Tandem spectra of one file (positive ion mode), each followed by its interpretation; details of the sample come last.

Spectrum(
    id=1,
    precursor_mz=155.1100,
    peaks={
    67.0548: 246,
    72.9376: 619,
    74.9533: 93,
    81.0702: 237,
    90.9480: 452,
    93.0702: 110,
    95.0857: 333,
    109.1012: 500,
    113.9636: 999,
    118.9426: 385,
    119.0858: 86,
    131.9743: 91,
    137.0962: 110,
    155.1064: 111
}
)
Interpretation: No confident formula. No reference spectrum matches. RT = 406 s

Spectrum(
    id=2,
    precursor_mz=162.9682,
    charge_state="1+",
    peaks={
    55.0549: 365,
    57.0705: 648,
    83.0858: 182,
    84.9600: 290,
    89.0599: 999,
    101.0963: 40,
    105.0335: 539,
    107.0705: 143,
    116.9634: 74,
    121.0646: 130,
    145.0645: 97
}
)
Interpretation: No confident formula. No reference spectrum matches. RT = 406 s

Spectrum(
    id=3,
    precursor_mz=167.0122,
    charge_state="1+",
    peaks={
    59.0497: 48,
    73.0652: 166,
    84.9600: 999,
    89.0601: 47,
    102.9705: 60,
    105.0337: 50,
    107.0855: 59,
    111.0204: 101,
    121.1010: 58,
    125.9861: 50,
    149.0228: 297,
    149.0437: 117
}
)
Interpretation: No confident formula. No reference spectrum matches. RT = 407 s

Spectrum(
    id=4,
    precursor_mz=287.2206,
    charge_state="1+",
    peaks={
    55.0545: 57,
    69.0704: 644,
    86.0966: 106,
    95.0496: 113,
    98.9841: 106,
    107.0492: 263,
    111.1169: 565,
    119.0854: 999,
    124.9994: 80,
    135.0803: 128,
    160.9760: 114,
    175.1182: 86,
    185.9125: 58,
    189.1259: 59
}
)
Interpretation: Small ions: 111.1169 C8H15+, 86.0966 C5H12N+, 69.0704 C5H9+, 55.0545 C4H7+. No confident formula. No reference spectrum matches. RT = 408 s

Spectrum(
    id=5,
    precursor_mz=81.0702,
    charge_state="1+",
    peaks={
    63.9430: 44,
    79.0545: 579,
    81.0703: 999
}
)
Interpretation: Best ion formula, uncertain: C6H9+. RT = 408 s

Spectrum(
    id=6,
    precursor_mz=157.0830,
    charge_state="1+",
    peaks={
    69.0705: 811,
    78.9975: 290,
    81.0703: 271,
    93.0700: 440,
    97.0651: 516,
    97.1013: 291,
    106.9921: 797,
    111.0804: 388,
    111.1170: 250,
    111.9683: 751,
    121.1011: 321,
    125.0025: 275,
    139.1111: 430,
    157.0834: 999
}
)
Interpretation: Best ion formula, uncertain: C6H14NaO3+. Another ion of the same compound would help confirm this. Much of the strong signal is not assigned to this ion. RT = 408 s

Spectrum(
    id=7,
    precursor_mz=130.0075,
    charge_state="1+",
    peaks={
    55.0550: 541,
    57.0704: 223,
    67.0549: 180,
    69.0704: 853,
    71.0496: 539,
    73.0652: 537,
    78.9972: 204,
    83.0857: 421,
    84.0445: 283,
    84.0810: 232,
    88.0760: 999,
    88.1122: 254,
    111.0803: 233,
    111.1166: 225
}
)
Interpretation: No confident formula. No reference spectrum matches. RT = 410 s

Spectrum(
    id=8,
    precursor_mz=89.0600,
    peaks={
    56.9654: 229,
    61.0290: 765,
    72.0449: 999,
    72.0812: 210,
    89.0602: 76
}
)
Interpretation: The ion is C4H9O2+. This scan alone may not settle the call. Much of the strong signal is not assigned to this ion. RT = 410 s

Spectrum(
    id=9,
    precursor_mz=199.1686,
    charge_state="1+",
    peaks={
    55.0548: (54, "C4H7+"),
    69.0704: (999, "C5H9+"),
    70.0737: 50,
    74.0969: 199,
    83.0860: (57, "C6H11+"),
    95.0857: (43, "C7H11+"),
    96.9612: 72,
    100.0757: 43,
    106.9923: 59,
    107.0858: (47, "C8H11+ loss of C4H12O2"),
    111.1168: (505, "C8H15+ loss of C4H8O2"),
    128.9506: 57,
    163.1481: (55, "C12H19+ loss of 2 H2O"),
    176.9804: 54
}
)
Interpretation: Likely formula C12H22O2 ([M+H]+, ion C12H23O2+). RT = 412 s

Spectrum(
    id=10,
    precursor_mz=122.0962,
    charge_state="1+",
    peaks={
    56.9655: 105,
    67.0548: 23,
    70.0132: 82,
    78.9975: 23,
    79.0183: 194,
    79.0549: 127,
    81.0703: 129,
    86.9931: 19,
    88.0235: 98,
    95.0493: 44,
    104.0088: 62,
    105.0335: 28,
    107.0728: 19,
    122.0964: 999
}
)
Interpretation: The ion is C8H12N+. This scan alone may not settle the call. RT = 412 s

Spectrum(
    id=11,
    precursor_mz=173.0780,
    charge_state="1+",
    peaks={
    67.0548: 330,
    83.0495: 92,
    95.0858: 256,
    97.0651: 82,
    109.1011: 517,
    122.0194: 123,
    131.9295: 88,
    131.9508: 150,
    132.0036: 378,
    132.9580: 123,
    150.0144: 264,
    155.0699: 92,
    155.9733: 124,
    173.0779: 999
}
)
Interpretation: The ion is C6H14NaO4+. Another ion of the same compound would help confirm this. Much of the strong signal is not assigned to this ion. RT = 412 s

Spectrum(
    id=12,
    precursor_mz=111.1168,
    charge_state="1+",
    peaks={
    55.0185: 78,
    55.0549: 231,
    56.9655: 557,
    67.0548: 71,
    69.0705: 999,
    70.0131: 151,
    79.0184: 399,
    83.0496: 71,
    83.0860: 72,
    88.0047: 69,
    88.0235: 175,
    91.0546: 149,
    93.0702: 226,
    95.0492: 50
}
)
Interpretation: The ion is C8H15+. This scan alone may not settle the call. RT = 414 s

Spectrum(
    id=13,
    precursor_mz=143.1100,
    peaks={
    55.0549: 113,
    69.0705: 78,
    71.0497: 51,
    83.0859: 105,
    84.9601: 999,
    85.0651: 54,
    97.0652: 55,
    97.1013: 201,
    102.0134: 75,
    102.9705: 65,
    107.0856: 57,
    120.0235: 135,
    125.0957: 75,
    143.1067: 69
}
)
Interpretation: No confident formula. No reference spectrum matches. RT = 414 s

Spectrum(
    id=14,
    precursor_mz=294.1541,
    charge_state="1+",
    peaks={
    115.0391: (164, "C5H7O3+"),
    129.0181: (182, "C5H5O4+"),
    157.0492: (999, "C7H9O4+"),
    158.0527: 41
}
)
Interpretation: [M+NH4]+ of C12H20O7, probably Triethyl citrate, CCOC(=O)CC(O)(CC(=O)OCC)C(=O)OCC. Class: Carboxylic acids and derivatives. RT = 414 s.
Chance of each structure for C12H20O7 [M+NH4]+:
- 0.88 Triethyl citrate, CCOC(=O)CC(O)(CC(=O)OCC)C(=O)OCC
- 0.12 other

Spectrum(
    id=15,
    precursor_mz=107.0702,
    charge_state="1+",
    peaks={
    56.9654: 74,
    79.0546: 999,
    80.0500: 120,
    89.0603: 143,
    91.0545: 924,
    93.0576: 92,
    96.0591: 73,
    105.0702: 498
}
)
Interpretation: The ion is C4H11O3+. This scan alone may not settle the call. Much of the strong signal is not assigned to this ion. RT = 415 s

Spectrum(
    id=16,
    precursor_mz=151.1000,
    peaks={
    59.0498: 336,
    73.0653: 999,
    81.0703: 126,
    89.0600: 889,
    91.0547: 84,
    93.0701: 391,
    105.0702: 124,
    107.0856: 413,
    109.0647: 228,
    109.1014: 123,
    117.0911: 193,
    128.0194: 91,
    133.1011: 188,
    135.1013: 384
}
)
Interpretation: Small ions: 109.1014 C8H13+, 107.0856 C8H11+, 105.0702 C8H9+, 93.0701 C7H9+, 91.0547 C7H7+, 81.0703 C6H9+. No confident formula. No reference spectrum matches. RT = 416 s

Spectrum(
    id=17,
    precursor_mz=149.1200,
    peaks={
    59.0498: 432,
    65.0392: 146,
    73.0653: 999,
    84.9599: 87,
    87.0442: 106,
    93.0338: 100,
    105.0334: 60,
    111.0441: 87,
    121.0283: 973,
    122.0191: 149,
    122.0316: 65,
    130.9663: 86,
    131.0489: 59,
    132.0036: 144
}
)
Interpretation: No confident formula. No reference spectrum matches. RT = 416 s

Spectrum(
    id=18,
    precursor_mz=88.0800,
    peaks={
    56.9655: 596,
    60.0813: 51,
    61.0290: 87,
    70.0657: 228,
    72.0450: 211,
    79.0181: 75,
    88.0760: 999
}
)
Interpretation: No confident formula. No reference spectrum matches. RT = 416 s

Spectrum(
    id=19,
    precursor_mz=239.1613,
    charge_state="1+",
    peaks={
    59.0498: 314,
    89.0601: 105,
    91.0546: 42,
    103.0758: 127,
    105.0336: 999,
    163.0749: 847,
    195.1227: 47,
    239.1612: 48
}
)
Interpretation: Best ion formula, uncertain: C12H24NaO3+. Another ion of the same compound would help confirm this. RT = 418 s

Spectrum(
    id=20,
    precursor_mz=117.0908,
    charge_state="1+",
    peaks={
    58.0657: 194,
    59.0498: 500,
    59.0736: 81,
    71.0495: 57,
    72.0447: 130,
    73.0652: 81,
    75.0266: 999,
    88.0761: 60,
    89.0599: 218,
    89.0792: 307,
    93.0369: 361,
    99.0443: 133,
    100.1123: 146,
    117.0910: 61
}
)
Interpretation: The ion is C6H13O2+. Much of the strong signal is not assigned to this ion. RT = 418 s

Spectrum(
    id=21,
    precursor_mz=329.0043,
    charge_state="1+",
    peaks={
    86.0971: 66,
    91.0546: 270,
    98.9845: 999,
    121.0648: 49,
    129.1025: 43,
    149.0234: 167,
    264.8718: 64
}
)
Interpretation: Ranked ion formulas (unconfirmed): C12H10O9P+ (score 0.71, explains 57%); C13H10ClO8+ (score 0.10, explains 57%). Assuming C12H10O9P+: fragment formulas: 149.0234 C8H5O3+, 98.9845 H4O4P+, 91.0546 C7H7+. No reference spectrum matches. RT = 420 s

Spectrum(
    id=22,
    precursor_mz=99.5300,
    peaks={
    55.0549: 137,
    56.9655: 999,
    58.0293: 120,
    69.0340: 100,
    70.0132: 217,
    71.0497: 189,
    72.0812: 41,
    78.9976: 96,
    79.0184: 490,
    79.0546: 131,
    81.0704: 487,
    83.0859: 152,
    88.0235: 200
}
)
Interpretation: No confident formula. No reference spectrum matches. RT = 421 s

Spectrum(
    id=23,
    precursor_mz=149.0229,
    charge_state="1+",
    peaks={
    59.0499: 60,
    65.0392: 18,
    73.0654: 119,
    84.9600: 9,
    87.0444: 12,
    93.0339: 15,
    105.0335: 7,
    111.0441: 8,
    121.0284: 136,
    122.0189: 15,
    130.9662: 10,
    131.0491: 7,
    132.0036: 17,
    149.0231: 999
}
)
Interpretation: The ion is C8H5O3+. This scan alone may not settle the call. RT = 422 s

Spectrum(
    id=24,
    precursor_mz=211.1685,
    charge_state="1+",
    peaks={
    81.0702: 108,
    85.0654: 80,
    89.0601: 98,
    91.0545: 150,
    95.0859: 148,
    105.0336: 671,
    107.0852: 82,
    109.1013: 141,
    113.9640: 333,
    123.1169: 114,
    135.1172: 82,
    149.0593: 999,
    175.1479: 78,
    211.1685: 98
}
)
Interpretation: Likely formula C13H22O2 ([M+H]+, ion C13H23O2+). RT = 422 s

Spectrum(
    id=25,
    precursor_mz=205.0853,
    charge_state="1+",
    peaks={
    57.0705: (89, "C4H9+"),
    87.0444: (181, "C4H7O2+"),
    149.0229: (999, "C8H5O3+ loss of C4H8"),
    163.9394: 130
}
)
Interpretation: The ion is C12H13O3+. This scan alone may not settle the call. RT = 424 s.
Chance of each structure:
- 0.41 Monobutyl phthalate, CCCCOC(=O)c1ccccc1C(=O)O as [M+H-H2O]+
- 0.03 CC(C)=CC(=O)c1ccccc1C(=O)O as [M+H]+ (in silico)
- 0.03 Diethyl phthalate, CCOC(=O)c1ccccc1C(=O)OCC as [M+H-H2O]+
- 0.53 other

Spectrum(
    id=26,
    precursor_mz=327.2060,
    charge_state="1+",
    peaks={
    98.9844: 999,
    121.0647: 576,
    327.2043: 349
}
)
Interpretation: Best ion formula, uncertain: C20H27N2O2+. RT = 425 s

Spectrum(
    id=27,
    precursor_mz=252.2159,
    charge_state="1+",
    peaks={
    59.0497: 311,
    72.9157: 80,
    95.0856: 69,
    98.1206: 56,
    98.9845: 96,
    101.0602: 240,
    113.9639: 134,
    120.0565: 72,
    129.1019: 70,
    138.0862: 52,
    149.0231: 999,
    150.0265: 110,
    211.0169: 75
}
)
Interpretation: No confident formula. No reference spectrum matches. RT = 426 s

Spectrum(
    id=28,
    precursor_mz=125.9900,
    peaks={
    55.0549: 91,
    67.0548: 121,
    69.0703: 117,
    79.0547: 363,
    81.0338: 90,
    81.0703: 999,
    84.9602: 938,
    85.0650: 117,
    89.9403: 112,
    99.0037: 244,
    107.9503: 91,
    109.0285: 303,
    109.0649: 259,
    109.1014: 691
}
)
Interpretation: No confident formula. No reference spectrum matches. RT = 427 s

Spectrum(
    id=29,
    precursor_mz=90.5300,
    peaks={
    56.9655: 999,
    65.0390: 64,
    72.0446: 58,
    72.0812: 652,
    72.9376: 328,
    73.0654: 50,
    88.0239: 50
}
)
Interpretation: No confident formula. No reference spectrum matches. RT = 428 s

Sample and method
Organisms in the study include: Bacteria, Fungi
Mass spectrometer: Q Exactive Plus
Preparation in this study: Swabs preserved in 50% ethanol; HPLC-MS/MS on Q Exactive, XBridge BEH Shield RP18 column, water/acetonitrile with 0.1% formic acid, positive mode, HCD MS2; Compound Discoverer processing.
Material: building material coupon swab
Setting: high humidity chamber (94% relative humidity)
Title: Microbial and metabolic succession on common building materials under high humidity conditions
Tags: metabolomics, built environment
Accession: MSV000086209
